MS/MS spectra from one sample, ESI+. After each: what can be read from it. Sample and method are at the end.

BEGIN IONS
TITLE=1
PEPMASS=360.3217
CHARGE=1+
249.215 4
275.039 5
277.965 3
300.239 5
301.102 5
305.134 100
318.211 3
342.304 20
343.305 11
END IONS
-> Composition C22H43NNaO+; not identified further. Another ion of the same compound would help confirm this. Eluted at 2258 s.

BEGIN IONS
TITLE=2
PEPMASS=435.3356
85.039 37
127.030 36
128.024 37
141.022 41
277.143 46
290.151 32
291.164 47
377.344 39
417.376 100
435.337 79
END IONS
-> Low-mass fragments fit 85.039 C3H5N2O+. Eluted at 2538 s.

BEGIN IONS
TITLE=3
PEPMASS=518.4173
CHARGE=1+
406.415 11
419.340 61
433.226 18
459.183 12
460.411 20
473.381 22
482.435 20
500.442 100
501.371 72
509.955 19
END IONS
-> Best ion formula, uncertain: C32H56NO4+. Eluted at 2312 s.

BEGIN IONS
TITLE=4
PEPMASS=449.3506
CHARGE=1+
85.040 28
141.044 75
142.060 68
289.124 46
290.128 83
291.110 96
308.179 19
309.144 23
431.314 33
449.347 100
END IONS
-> Low-mass fragments fit 141.044 C9H5N2+, 85.040 C3H5N2O+. Eluted at 2863 s.

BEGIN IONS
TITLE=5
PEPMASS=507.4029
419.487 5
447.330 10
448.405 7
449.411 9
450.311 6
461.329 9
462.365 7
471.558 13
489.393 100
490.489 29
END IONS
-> Losses from the precursor: H2O to 489.393. Candidate ion formulas, none certain: C31H55O5+, score 0.26. Eluted at 2841 s.

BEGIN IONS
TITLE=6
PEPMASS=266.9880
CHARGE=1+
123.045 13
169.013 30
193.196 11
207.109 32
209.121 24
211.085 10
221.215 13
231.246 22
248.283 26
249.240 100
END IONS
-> Reads as inorganic or metal-containing ion. A better scan would help confirm this. Estimated probability 0.78. Eluted at 2311 s.

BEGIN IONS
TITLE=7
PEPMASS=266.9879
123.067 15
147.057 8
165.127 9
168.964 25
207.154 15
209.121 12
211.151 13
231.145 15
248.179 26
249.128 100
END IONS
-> Reads as inorganic or metal-containing ion. A better scan would help confirm this. Estimated probability 0.78. Eluted at 2516 s.

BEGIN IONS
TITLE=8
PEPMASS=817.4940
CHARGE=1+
120.966 40
184.073 13 C9H12O4+•
195.002 9 C3H9NaO6P+
313.272 86 C19H37O3+
335.255 6 C19H36NaO3+
385.272 61 C25H37O3+
407.254 78
433.230 47 C19H39NaO7P+
487.221 5 C25H37NaO6P+
505.230 100 C25H39NaO7P+
END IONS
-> Best ion formula, uncertain: C44H75NaO10P+. Eluted at 2485 s.

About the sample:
Organism or sample type: Homo sapiens
Instrument: LTQ Orbitrap Velos
Preparation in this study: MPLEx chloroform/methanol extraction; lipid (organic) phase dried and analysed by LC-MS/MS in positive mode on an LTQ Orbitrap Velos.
Sample: method: lipidomics, positive mode; treatment: MERS-CoV delta16 mutant infection; material: Calu-3 2B4 cells; time: 0 hours
Data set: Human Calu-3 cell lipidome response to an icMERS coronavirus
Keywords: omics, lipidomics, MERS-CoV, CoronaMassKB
